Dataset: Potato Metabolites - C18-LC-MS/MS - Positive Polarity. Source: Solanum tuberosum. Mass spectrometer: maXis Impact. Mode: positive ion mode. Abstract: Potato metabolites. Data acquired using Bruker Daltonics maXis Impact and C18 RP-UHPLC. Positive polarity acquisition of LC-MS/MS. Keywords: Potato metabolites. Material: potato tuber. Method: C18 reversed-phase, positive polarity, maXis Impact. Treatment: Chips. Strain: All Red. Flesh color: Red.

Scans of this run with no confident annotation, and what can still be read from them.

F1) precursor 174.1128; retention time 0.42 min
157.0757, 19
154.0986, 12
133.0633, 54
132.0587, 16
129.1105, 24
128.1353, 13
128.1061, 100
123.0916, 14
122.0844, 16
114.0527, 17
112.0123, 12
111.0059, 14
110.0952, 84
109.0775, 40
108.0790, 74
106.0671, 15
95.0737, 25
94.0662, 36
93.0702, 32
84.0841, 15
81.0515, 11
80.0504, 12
Likely formula C8H15NO3 ([M+H]+, ion C8H16NO3+).

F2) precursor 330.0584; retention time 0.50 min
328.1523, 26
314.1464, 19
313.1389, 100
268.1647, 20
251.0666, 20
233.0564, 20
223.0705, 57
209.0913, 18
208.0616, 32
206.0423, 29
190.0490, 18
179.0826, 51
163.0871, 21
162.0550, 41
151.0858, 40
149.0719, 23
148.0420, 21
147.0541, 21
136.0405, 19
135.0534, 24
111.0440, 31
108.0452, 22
Tentative composition C11H17KNO8+. Another ion of the same compound would help confirm this.

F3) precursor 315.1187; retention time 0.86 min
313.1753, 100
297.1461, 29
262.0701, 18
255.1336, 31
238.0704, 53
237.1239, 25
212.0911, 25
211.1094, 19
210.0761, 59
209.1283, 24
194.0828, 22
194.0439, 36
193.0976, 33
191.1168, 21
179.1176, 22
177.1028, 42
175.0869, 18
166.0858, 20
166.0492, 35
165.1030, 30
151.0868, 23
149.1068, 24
Likely calcium adduct ion: CaC10H24N2O5Na+. Confidence 0.53.

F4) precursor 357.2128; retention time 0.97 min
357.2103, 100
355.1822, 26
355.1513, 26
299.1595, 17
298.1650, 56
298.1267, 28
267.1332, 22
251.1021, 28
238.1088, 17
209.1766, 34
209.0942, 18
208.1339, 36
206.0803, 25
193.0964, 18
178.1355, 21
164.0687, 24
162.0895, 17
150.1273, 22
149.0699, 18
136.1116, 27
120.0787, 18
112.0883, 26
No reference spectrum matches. No formula scored well. By mass alone: 150.1273 C10H16N+, 136.1116 C9H14N+.

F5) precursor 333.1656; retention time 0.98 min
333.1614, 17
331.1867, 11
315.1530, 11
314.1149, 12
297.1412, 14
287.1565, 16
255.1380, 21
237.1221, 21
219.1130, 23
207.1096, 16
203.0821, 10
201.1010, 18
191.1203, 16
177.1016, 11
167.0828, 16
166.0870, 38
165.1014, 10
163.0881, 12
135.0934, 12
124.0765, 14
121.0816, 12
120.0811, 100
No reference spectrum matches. No formula scored well. By mass alone: 124.0765 C7H10NO+, 120.0811 C8H10N+. Possible markers: 120.0811 (phenylalanine immonium).

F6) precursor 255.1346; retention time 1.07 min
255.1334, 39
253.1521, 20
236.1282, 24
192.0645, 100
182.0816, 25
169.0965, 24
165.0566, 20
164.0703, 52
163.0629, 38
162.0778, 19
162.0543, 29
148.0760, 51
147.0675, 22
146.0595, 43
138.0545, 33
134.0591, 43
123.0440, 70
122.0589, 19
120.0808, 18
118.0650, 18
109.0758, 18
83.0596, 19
Tentative composition C12H19N2O4+. Confidence 0.66.
Fragment ions: 83.0596 C4H7N2+; 109.0758 C6H9N2+; 118.0650 C8H8N+; 120.0808 C8H10N+; 122.0589 C7H8NO+; 123.0440 C7H7O2+; 134.0591 C8H8NO+; 138.0545 C7H8NO2+; 146.0595 C9H8NO+; 147.0675 C9H9NO+•; 148.0760 C9H10NO+; 162.0543 C9H8NO2+; 162.0778 C9H10N2O+•; 163.0629 C9H9NO2+•; 164.0703 C9H10NO2+; 165.0566 C12H7N+•; 169.0965 C8H13N2O2+; 182.0816 C9H12NO3+; 192.0645 C10H10NO3+; 255.1334 precursor

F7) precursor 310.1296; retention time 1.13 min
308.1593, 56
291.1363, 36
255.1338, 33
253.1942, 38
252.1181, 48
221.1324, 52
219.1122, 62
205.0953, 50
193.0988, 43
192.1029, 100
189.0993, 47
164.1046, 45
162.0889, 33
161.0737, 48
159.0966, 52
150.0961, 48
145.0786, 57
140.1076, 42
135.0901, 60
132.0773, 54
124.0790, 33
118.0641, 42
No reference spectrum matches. No formula scored well. By mass alone: 140.1076 C8H14NO+.

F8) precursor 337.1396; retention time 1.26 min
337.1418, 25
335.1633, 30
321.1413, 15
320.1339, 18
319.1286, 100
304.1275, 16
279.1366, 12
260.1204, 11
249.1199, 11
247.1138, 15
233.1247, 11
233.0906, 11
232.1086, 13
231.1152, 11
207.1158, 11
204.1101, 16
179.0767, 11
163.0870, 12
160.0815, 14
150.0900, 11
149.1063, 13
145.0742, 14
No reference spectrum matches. No formula scored well. Precursor loses H2O to 319.1286.

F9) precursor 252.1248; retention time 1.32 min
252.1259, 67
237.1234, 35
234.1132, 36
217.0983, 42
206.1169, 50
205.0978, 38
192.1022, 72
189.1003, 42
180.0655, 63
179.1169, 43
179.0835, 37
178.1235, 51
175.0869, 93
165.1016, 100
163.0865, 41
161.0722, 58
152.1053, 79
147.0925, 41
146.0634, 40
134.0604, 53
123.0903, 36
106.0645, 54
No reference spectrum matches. No formula scored well. Precursor loses H2O to 234.1132, C2H4O2 to 192.1022, C2H2O3 to 178.1235. By mass alone: 106.0645 C7H8N+.

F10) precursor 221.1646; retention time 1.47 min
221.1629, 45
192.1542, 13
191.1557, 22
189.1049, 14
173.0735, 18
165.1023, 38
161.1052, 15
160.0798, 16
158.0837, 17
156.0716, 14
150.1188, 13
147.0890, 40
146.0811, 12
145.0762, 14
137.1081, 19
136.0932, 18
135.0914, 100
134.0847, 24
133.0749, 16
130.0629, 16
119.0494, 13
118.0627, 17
Tentative composition C13H21N2O+. Some main peaks are unassigned, so the spectrum may be mixed.

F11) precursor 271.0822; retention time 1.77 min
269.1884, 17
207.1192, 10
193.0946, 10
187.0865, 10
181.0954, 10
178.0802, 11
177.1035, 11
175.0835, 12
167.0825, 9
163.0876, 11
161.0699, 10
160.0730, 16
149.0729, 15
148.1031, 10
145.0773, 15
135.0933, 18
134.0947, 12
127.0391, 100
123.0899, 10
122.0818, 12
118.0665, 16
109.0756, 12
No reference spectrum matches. No formula scored well. By mass alone: 122.0818 C4H12NO3+, 109.0756 C6H9N2+.

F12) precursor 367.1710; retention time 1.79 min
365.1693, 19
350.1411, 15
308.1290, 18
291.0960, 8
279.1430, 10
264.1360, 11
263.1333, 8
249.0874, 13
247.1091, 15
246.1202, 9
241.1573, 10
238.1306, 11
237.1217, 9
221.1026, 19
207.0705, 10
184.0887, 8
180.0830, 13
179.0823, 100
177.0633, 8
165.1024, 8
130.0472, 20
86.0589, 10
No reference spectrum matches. Tentative formulas, best first: C18H27N2O4S+ 0.09. By mass alone: 86.0589 C4H8NO+.

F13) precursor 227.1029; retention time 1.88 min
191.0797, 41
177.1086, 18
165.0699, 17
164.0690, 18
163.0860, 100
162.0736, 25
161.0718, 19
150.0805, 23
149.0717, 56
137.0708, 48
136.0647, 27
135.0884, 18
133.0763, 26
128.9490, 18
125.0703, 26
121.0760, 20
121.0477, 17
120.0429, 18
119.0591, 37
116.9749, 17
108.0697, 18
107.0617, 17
Likely formula C10H14N2O4 ([M+H]+, ion C10H15N2O4+). Confidence 0.78.
Fragment ions: 119.0591 C7H7N2+; 121.0760 C7H9N2+; 125.0703 C6H9N2O+; 133.0763 C8H9N2+; 137.0708 C7H9N2O+; 149.0717 C8H9N2O+; 161.0718 C9H9N2O+; 163.0860 C9H11N2O+

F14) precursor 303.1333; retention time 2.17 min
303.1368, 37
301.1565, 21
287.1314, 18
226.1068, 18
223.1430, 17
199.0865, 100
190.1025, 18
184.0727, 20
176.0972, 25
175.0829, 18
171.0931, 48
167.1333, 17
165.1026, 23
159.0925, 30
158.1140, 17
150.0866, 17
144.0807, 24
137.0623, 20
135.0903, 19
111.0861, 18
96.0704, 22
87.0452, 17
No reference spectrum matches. No formula scored well. By mass alone: 144.0807 C10H10N+, 87.0452 C4H7O2+.

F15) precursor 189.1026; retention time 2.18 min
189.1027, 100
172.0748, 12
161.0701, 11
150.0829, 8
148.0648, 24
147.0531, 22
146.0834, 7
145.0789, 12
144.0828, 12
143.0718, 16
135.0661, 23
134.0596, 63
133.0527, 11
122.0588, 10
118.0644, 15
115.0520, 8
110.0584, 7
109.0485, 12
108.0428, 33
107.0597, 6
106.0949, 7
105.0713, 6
Likely formula C11H12N2O ([M+H]+, ion C11H13N2O+).
